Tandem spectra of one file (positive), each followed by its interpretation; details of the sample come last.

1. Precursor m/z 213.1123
71.0495 3
73.0651 79 C4H9O+
79.0544 3
81.0336 19 C5H5O+
81.0700 3
83.0491 2
85.0649 3
88.0756 4
93.0336 3
93.0699 4
95.0492 11 C6H7O+
97.0279 3
97.0650 13 C6H9O+
109.0285 34 C6H5O2+
111.0441 7 C6H7O2+
111.0566 2
113.0599 8 C6H9O2+
121.0648 4
123.0440 3
124.0520 17 C7H8O2+•
125.0601 8 C7H9O2+ loss of C4H8O2
129.0480 3
135.0801 3
139.0390 81 C7H7O3+ loss of C4H10O
139.0757 2
140.0468 8
141.0546 100 C7H9O3+ loss of C4H8O
145.0425 3
213.1121 76 C11H17O4+ precursor
ID: Ion C11H17O4+, likely [M+H]+ of C11H16O4; structure open. RT = 4.0 min

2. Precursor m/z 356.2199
81.0702 4 C6H9+
83.0858 2 C6H11+
85.0285 18 C4H5O2+
93.0700 3 C7H9+
95.0856 4 C7H11+
99.0439 4 C5H7O2+
105.0699 5 C8H9+
107.0855 7 C8H11+
109.1012 7 C8H13+
119.0855 4 C9H11+
121.1012 2 C9H13+
131.0855 2 C10H11+
133.1008 2 C10H13+
135.1160 3 C10H15+
145.1010 10 C11H13+
147.1171 6 C11H15+
149.1325 3 C11H17+
157.1014 2 C12H13+
159.1169 5 C12H15+
161.1327 4 C12H17+
173.1321 3 C13H17+
188.1517 2
199.1476 4 C15H19+
200.1526 3
201.1633 3 C15H21+
203.1800 2 C15H23+
213.1650 2
215.1793 4 C16H23+
246.1573 3
309.2575 7
310.2617 7
337.2532 4
338.2554 5
356.2198 100 C20H31NNaO3+ precursor
ID: Ion C20H31NNaO3+, likely [M+Na]+ of C20H31NO3; structure open. Likely class: Piperidines. Another ion of the same compound would help confirm this. RT = 4.1 min

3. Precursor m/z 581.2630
91.9070 3
185.8855 4
296.1257 12 C16H19NNaO3+
308.1258 13 C17H19NNaO3+
340.7986 4
345.7090 4
508.2137 5 C32H30NO5+ loss of CH8NNaO
581.2601 100 C33H38N2NaO6+ precursor
ID: Tentative composition C33H38N2NaO6+. RT = 4.1 min

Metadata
Organisms in the study include: Homo sapiens, Solanum lycopersicum
Acquired on: Q Exactive
Extract: 70/30 methanol/water, SPE
Method: C18-RTshift chromatography, positive mode, Q Exactive
Group: mixture percent fecal 1_fecal 2_tomato_serum: 0_25_0_75
Material: mixture of extracts
Study: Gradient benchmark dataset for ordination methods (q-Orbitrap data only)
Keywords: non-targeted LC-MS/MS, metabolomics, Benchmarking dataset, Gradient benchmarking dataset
